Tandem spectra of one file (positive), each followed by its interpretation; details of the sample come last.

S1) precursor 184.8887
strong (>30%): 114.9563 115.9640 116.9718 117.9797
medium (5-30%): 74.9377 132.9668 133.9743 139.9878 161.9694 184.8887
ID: Reads as inorganic or metal-containing ion. It comes off at 8.6 min.

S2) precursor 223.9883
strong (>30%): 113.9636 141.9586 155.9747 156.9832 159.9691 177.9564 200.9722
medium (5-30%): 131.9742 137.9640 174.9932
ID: Reads as inorganic or metal-containing ion. It comes off at 8.6 min.

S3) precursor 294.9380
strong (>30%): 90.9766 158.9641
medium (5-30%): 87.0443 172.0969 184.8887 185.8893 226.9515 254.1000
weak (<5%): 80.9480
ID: Reads as inorganic or metal-containing ion. It comes off at 8.5 min.

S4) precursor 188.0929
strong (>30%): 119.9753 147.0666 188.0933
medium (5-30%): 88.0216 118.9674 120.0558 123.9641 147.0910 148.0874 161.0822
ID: Best ion formula, uncertain: C9H10N5+. The call may need more than this one scan. It comes off at 8.5 min.

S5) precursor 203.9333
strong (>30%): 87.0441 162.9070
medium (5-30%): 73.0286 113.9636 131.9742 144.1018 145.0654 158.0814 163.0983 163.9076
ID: Unassigned. It comes off at 8.6 min.

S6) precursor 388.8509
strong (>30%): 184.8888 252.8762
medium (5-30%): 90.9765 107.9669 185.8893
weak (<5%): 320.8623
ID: Reads as inorganic or metal-containing ion. It comes off at 8.4 min.

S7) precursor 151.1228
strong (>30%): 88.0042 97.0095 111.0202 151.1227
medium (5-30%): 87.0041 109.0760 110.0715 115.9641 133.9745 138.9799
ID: Best ion formula, uncertain: C9H15N2+. The call may need more than this one scan. Some main peaks are unassigned, so the spectrum may be mixed. It comes off at 8.6 min.

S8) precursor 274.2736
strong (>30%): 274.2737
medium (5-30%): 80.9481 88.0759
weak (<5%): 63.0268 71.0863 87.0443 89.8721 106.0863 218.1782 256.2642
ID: The ion is C16H36NO2+. It comes off at 8.4 min.
Possible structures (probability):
0.30 Lauryldiethanolamine, CCCCCCCCCCCCN(CCO)CCO as [M+H]+
0.06 Palmitic acid, CCCCCCCCCCCCCCCC(=O)O as [M+NH4]+
0.64 other
Fragment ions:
71.0863 C5H11+
87.0443 C4H7O2+
88.0759 C4H10NO+
106.0863 C4H12NO2+
256.2642 C16H34NO+
274.2737 precursor

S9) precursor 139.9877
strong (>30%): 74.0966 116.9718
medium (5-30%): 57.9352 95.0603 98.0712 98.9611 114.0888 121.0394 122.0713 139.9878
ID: Unassigned. It comes off at 8.5 min.

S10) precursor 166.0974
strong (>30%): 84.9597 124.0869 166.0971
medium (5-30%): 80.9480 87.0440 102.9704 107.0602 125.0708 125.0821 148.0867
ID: Ion C8H12N3O+, likely [M+H]+ of C8H11N3O; structure open. It comes off at 8.5 min.
Possible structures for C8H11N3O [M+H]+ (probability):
0.08 N-(2,4-diaminophenyl)acetamide, CC(=O)Nc1ccc(N)cc1N
0.05 CC(=O)Nc1cnc(C)nc1C (in silico)
0.03 N-(2,5-dimethylpyrimidin-4-yl)acetamide, CC(=O)Nc1nc(C)ncc1C (in silico)
0.84 other
Fragment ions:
107.0602 C6H7N2+
124.0869 C6H10N3+
125.0708 C6H9N2O+
148.0867 C8H10N3+
166.0971 precursor

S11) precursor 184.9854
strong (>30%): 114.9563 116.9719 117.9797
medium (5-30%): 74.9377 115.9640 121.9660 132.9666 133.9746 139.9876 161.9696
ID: Reads as inorganic or metal-containing ion. It comes off at 8.5 min.

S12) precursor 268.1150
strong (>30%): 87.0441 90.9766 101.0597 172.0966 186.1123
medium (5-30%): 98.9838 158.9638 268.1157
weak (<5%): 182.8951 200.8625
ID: Best ion formula, uncertain: C11H19NNaO5+. This ion alone may not settle the call. It comes off at 8.6 min.
Fragment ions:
87.0441 C4H7O2+
101.0597 C5H9O2+
172.0966 C8H14NO3+
186.1123 C9H16NO3+
268.1157 precursor

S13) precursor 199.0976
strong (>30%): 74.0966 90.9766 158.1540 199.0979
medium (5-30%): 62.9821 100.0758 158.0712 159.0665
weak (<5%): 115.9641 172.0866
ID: By mass alone: 172.0866 C10H10N3+, 159.0665 C8H7N4+, 158.0712 C9H8N3+. It comes off at 8.7 min.

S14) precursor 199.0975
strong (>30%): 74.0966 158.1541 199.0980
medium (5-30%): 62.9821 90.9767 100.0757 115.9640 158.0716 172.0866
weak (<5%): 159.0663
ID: Precursor loses HCN to 172.0866. By mass alone: 172.0866 C10H10N3+, 159.0663 C8H7N4+, 158.0716 C9H8N3+. It comes off at 8.5 min.

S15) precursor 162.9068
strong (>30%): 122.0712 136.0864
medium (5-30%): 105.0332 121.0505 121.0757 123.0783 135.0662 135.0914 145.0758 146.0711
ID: No annotation. It comes off at 8.5 min.

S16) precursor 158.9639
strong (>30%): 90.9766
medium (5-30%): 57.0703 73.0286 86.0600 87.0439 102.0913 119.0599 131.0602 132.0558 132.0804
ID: Unassigned. It comes off at 8.6 min.

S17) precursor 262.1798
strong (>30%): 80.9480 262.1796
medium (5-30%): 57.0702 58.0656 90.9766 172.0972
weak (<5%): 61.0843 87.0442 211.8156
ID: The ion is C16H24NO2+. This scan alone may not settle the call. It comes off at 8.4 min.

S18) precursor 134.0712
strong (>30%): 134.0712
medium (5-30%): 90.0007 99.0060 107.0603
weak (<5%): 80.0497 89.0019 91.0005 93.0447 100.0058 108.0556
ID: Best ion formula, uncertain: C7H8N3+. It comes off at 8.5 min.

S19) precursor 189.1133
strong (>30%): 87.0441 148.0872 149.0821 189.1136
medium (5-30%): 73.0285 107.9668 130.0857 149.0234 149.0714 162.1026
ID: Best ion formula, uncertain: C10H13N4+. It comes off at 8.5 min.

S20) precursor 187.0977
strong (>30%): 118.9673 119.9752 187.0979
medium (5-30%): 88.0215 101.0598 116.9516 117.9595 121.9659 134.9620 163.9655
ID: Reads as inorganic or metal-containing ion. This scan alone may not settle the call. It comes off at 8.6 min.

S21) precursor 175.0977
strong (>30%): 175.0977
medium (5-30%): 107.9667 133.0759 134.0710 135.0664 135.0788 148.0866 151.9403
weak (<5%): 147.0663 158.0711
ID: Best ion formula, uncertain: C9H11N4+. It comes off at 8.6 min.
Fragment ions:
133.0759 C8H9N2+
134.0710 C7H8N3+
135.0664 C6H7N4+
135.0788 C7H9N3+•
147.0663 C7H7N4+
148.0866 C8H10N3+
158.0711 C9H8N3+
175.0977 precursor

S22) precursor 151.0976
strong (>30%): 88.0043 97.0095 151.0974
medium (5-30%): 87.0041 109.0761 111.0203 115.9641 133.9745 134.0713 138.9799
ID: Best ion formula, uncertain: C7H11N4+. The call may need more than this one scan. Some main peaks are unassigned, so the spectrum may be mixed. It comes off at 8.5 min.

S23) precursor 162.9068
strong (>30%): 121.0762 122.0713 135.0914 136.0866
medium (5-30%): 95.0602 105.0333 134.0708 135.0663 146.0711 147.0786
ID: No annotation. It comes off at 8.6 min.

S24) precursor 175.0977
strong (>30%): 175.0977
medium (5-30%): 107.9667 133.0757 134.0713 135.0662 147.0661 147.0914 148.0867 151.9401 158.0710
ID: Best ion formula, uncertain: C9H11N4+. The call may need more than this one scan. It comes off at 8.5 min.
Fragment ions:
133.0757 C8H9N2+
134.0713 C7H8N3+
135.0662 C6H7N4+
147.0661 C7H7N4+
148.0867 C8H10N3+
158.0710 C9H8N3+
175.0977 precursor

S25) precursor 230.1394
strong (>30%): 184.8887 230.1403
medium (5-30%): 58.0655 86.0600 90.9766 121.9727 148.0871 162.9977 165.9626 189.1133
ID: Best ion formula, uncertain: C12H16N5+. This ion alone may not settle the call. It comes off at 8.5 min.

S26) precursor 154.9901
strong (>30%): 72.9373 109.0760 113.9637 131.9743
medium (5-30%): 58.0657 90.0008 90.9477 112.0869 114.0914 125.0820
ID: Probably not a sample metabolite as such: iron adduct ion, FeC4H7N2O+. It comes off at 8.6 min.

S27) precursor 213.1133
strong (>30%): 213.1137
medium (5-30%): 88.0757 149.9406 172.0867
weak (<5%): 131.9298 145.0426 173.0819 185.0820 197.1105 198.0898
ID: Precursor loses C2H4 to 185.0820. By mass alone: 173.0819 C9H9N4+, 172.0867 C10H10N3+, 88.0757 C4H10NO+. It comes off at 8.7 min.

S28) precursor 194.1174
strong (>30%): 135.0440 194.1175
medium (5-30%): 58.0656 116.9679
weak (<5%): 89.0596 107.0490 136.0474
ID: [M]+ of C11H16NO2; best candidate, uncertain: (4-carboxyphenyl)methyl-trimethylazanium, C[N+](C)(C)Cc1ccc(C(=O)O)cc1. It comes off at 8.6 min.
Possible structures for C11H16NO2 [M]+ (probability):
0.57 (4-carboxyphenyl)methyl-trimethylazanium, C[N+](C)(C)Cc1ccc(C(=O)O)cc1
0.06 (3-carboxyphenyl)methyl-trimethylazanium, C[N+](C)(C)Cc1cccc(C(=O)O)c1
0.37 other
Fragment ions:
58.0656 C3H8N+
107.0490 C7H7O+
135.0440 C8H7O2+
194.1175 precursor

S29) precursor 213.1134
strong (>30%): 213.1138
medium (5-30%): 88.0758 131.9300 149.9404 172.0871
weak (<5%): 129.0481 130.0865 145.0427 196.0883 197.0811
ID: Reads as inorganic or metal-containing ion. This scan alone may not settle the call. It comes off at 8.5 min.

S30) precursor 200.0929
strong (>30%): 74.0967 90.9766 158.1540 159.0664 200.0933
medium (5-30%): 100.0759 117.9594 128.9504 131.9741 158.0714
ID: By mass alone: 159.0664 C8H7N4+, 158.0714 C9H8N3+, 100.0759 C5H10NO+, 74.0967 C4H12N+. It comes off at 8.5 min.

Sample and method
Organism: Mus musculus
Mass spectrometer: Q Exactive
Preparation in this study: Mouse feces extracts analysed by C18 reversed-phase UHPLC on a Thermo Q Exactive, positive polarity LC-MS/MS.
Medium: low-fat diet
Material: feces
Genotype: Fpr1 knockout
Project: SEED - Fpr1
Keywords: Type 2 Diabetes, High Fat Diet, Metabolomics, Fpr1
